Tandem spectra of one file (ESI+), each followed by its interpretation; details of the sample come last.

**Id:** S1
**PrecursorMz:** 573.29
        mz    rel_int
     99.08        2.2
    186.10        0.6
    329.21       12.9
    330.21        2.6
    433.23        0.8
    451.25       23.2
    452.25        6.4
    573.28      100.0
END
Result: C33H42NaO7+; most likely C33H42O7 as [M+Na]+. No structure assigned. (p = 0.77). Retention time: 3.9 min.
Possible structures for C33H42O7 [M+Na]+ (probability): CCCCCC(=O)CCC1C(OC(=O)c2ccccc2)CC(OC(=O)c2ccccc2)C1CCCCC(=O)OC 46%; CCC(O)C=CC1C(OC(=O)c2ccccc2)CC(OC(=O)c2ccccc2)C1CCCCCCCC(=O)OC 7%; CCC1(C)CC2(O)OC3(CCC(C)(COC(=O)c4ccccc4)O3)C(C)C2C1(C)C(C)OC(=O)c1ccccc1 4%; other 43%

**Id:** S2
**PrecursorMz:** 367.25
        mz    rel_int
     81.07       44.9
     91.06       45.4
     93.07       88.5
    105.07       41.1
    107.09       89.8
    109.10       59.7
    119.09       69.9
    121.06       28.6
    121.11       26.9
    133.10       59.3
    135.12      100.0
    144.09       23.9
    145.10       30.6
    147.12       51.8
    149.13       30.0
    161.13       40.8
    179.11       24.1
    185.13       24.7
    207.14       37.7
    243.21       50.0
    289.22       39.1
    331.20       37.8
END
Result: Ion formula probably C21H35O5+. (p = 0.84). Retention time: 3.5 min.
Possible structures for C21H34O5 [M+H]+ (probability): Cortolone, CC12CCC(O)CC1CCC1C2C(=O)CC2(C)C1CCC2(O)C(O)CO 21%; other 79%

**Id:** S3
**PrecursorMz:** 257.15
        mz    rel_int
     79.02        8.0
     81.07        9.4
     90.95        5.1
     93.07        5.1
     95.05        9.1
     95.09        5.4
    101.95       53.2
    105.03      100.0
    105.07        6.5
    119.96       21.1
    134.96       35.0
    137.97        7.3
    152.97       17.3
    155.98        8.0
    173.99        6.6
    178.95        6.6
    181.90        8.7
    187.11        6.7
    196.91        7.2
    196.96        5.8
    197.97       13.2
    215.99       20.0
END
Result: Ion formula probably C15H22NaO2+. Another ion of the same compound would help confirm this. Retention time: 3.7 min.

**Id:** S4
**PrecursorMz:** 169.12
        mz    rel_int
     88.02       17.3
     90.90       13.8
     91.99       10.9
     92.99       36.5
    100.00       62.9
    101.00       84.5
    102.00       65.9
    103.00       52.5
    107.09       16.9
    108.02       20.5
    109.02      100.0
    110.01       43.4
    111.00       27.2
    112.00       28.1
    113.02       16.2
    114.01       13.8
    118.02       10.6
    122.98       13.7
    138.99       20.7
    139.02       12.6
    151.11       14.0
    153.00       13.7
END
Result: Ion formula probably C10H17O2+. Retention time: 2.3 min.

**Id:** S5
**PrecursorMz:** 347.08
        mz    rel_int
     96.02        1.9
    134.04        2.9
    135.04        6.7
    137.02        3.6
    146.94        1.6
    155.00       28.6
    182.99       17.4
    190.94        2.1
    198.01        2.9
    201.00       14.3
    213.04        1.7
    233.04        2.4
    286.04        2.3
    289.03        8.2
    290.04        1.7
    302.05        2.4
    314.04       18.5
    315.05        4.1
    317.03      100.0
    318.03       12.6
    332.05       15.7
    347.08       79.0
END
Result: [M+H]+ of C17H14O8; probably COc1c(O)c(OC)c2oc(-c3ccc(O)c(O)c3)cc(=O)c2c1O or a near isomer. (p = 0.87). Retention time: 2.7 min.

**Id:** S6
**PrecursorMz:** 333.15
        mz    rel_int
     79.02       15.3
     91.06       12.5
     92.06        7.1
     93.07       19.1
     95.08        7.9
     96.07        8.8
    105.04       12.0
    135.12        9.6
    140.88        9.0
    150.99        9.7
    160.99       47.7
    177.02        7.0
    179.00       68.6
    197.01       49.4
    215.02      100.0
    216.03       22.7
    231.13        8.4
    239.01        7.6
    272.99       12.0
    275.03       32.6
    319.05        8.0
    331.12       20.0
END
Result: Ion formula probably C20H22NaO3+. Another ion of the same compound would help confirm this. Retention time: 3.8 min.

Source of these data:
Mass spectrometer: Maxis II HD Bruker q-TOF
This injection: run type: standard
Title: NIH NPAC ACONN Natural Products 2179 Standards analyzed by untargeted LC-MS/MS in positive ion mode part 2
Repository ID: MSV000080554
